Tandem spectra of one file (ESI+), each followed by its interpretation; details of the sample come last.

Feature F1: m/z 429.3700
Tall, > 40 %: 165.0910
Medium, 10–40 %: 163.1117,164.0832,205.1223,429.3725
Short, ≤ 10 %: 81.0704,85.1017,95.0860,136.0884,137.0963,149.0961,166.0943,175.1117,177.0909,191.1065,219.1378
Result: Formula candidates: C24H49N2O4+, score 0.22. It comes off at 429 s.

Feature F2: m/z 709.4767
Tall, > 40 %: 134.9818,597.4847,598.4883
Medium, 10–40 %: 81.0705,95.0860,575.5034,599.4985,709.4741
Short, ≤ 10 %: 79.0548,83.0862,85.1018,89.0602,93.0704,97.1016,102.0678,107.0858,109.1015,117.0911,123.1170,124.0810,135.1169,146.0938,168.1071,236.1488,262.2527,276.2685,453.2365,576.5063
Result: [M+Na]+ of C38H71O8P; a weak lead is CCCCCC=CCC=CCCCCCCCCCC(=O)OC(COC(=O)CCCCCCCCCCCCC)COP(=O)(O)OC or something close to it. Estimated probability 0.52. It comes off at 392 s.
Annotated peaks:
  79.0548 C6H7+
  81.0705 C6H9+
  83.0862 C6H11+
  93.0704 C7H9+
  95.0860 C7H11+
  107.0858 C8H11+
  109.1015 C8H13+
  123.1170 C9H15+
  134.9818 CH5NaO4P+
  709.4741 C38H71NaO8P+ precursor
Candidates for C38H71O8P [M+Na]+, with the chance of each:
  CCCCCC=CCC=CCCCCCCCC(=O)OC(COC(=O)CCCCCCCCCCCCCCC)COP(=O)(O)OC, p=0.21
  CCCC=CCC=CCCCCCCCC(=O)OC(COC(=O)CCCCCCCCCCCCCCCCC)COP(=O)(O)OC, p=0.04
  CCCCCC=CCC=CCCCCCCCCCC(=O)OC(COC(=O)CCCCCCCCCCCCC)COP(=O)(O)OC, p=0.03
  CCCCCCC=CCC=CCCCCCCCC(=O)OC(COC(=O)CCCCCCCCCCCCCC)COP(=O)(O)OC, p=0.03
  something else, p=0.69

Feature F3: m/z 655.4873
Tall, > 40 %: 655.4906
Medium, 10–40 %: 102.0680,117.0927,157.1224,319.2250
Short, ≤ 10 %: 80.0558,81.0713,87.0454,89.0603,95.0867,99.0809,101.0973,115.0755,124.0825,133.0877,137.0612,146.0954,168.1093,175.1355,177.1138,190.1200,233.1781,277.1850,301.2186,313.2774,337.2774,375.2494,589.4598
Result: Tentative composition C39H68NaO6+. It comes off at 385 s.

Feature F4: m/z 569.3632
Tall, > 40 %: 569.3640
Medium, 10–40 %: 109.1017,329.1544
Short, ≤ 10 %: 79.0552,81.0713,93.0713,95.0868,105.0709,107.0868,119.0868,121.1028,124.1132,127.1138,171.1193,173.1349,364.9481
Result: [M+K]+ of C30H58O5S; a weak lead is CCCCCCCCCCCCOC(=O)CCSCCC(=O)OCCCCCCC(O)CCCCC or something close to it. This ion alone may not settle the call. Estimated probability 0.62. It comes off at 399 s.
Annotated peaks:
  79.0552 C6H7+
  105.0709 C8H9+
  107.0868 C8H11+
  109.1017 C8H13+
  119.0868 C9H11+
  329.1544 C15H30KO3S+
  569.3640 C30H58KO5S+ precursor

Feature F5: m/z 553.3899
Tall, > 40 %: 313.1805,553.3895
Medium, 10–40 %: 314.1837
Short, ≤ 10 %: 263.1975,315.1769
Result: Ion C30H58NaO5S+, likely [M+Na]+ of C30H58O5S; structure open. Estimated probability 0.71. It comes off at 403 s.
Annotated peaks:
  313.1805 C15H30NaO3S+
  553.3895 C30H58NaO5S+ precursor
Candidates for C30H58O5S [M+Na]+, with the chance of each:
  Didodecyl 3,3'-sulphinylbispropionate, CCCCCCCCCCCCOC(=O)CC[S+]([O-])CCC(=O)OCCCCCCCCCCCC, p=0.37
  something else, p=0.63

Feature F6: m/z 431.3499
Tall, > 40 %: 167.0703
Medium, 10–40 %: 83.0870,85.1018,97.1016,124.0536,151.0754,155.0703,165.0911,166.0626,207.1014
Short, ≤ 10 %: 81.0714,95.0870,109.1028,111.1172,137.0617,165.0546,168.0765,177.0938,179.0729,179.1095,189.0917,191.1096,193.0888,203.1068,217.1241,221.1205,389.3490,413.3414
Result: Ion C28H47O3+, likely [M+H]+ of C28H46O3; structure open. Estimated probability 0.73. It comes off at 411 s.
Annotated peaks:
  85.1018 C6H13+
  97.1016 C7H13+
  111.1172 C8H15+
  151.0754 C9H11O2+
  155.0703 C8H11O3+
  165.0546 C9H9O3+
  165.0911 C10H13O2+
  166.0626 C9H10O3+•
  167.0703 C9H11O3+
  189.0917 C12H13O2+
  203.1068 C13H15O2+
  207.1014 C12H15O3+
  413.3414 C28H45O2+ loss of H2O
Candidates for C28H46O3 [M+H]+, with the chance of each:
  CC(=CCC1=C(O)C(C)=C(C)C(=O)C1=O)CCCC(C)CCCC(C)CCCC(C)C, p=0.25
  CC1=C(C)C2=C(CCC(C)(CCCC(C)CCCC(C)CCCC(C)C)O2)C(=O)C1=O, p=0.19
  2-hexadecyl-2,7,8-trimethyl-3,4-dihydrochromene-5,6-dione, CCCCCCCCCCCCCCCCC1(C)CCC2=C(O1)C(C)=C(C)C(=O)C2=O, p=0.03
  something else, p=0.53

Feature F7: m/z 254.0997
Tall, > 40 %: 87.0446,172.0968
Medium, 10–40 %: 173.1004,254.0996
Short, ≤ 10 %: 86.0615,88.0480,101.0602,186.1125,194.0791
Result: [M+Na]+ of C10H17NO5; best candidate, uncertain: 2-[acetyl(2-acetyloxyethyl)amino]ethyl acetate, CC(=O)OCCN(CCOC(C)=O)C(C)=O. Estimated probability 0.65. It comes off at 402 s.
Annotated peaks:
  87.0446 C4H7O2+ loss of C6H10NNaO3
  101.0602 C5H9O2+ loss of C5H8NNaO3
  172.0968 C8H14NO3+ loss of C2H3NaO2
  186.1125 C9H16NO3+ loss of CHNaO2
  194.0791 C8H13NNaO3+ loss of C2H4O2
  254.0996 C10H17NNaO5+ precursor
Candidates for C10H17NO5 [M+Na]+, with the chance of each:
  2-[acetyl(2-acetyloxyethyl)amino]ethyl acetate, CC(=O)OCCN(CCOC(C)=O)C(C)=O, p=0.65
  something else, p=0.35

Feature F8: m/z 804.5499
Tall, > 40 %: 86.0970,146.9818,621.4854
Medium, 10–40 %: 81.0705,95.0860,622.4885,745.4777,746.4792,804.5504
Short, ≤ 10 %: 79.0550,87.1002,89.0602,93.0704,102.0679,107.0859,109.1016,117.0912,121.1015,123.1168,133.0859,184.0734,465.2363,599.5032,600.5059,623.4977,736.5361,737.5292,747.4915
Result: A weak lead: PC 36:4, C44H80NO8P, [M+Na]+. Estimated probability 0.59. It comes off at 386 s.
Annotated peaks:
  81.0705 C6H9+
  86.0970 C5H12N+
  95.0860 C7H11+
  109.1016 C8H13+
  146.9818 C2H5NaO4P+
  745.4777 C41H71NaO8P+ loss of C3H9N
  804.5504 C44H80NNaO8P+ precursor

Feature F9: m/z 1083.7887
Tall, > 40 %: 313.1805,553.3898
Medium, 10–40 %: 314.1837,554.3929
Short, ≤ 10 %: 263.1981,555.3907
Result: Tentative composition C60H116NaO10S2+. This ion alone may not settle the call. Some main peaks are unassigned, so the spectrum may be mixed. It comes off at 398 s.

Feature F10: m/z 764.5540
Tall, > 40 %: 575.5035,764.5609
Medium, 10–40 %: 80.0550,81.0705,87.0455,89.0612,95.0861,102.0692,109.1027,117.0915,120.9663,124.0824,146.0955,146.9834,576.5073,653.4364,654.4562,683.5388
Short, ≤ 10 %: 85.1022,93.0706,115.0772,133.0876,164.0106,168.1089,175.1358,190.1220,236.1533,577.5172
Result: Tentative composition C42H80NNaO7P+. This ion alone may not settle the call. It comes off at 424 s.

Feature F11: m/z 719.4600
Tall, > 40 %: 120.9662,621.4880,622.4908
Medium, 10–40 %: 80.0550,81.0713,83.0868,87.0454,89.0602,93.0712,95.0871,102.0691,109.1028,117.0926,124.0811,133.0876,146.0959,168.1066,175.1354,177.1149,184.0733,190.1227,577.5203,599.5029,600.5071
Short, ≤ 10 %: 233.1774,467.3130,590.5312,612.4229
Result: Tentative composition C39H69NaO8P+. This ion alone may not settle the call. It comes off at 421 s.

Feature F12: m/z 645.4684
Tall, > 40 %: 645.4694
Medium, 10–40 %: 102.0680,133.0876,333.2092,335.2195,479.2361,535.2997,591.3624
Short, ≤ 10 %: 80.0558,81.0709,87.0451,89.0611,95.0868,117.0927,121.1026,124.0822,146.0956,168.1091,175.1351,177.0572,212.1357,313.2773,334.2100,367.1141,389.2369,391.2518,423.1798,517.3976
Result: Tentative composition C37H66NaO7+. This scan alone may not settle the call. It comes off at 388 s.

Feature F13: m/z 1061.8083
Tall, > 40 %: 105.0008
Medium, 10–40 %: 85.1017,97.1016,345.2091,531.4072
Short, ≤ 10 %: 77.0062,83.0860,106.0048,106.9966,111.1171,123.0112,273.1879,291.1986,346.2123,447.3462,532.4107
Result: Tentative composition C60H117O10S2+. Estimated probability 0.58. It comes off at 398 s.
Annotated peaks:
  77.0062 C2H5OS+
  83.0860 C6H11+
  85.1017 C6H13+
  97.1016 C7H13+
  105.0008 C3H5O2S+
  111.1171 C8H15+
  123.0112 C3H7O3S+
  291.1986 C15H31O3S+
  345.2091 C18H33O4S+
Candidates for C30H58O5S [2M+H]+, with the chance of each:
  Didodecyl 3,3'-sulphinylbispropionate, CCCCCCCCCCCCOC(=O)CC[S+]([O-])CCC(=O)OCCCCCCCCCCCC, p=0.30
  something else, p=0.70

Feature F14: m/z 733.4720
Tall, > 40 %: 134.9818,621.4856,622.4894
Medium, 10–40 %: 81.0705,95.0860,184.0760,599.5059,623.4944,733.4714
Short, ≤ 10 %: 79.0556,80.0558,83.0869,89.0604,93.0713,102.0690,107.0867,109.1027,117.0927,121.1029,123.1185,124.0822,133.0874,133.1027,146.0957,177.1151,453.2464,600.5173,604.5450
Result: Low-mass fragments fit 95.0860 C7H11+, 89.0604 C4H9O2+, 81.0705 C6H9+. It comes off at 411 s.

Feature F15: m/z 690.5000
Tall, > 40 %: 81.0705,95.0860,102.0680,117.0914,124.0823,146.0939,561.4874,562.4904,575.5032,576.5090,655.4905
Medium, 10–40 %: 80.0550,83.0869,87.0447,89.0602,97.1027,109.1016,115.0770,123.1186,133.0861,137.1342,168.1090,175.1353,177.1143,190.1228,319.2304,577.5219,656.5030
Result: Tentative composition C33H72NO13+. This spectrum alone may not be enough to confirm it. Estimated probability 0.60. It comes off at 391 s.
Annotated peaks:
  81.0705 C6H9+
  87.0447 C4H7O2+
  89.0602 C4H9O2+
  95.0860 C7H11+
  109.1016 C8H13+
  117.0914 C6H13O2+
  133.0861 C6H13O3+
  175.1353 C12H17N+•
  177.1143 C11H15NO+•
  190.1228 C12H16NO+
  319.2304 C23H29N+•

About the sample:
Organism or sample type: Zea mays
Acquired on: Q-Exactive
Study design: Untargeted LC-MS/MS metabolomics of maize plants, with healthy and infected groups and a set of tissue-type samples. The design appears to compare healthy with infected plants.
Sample: health: healthy; method: Q-Exactive LC-MS/MS
Project: 3D-Maize I
MassIVE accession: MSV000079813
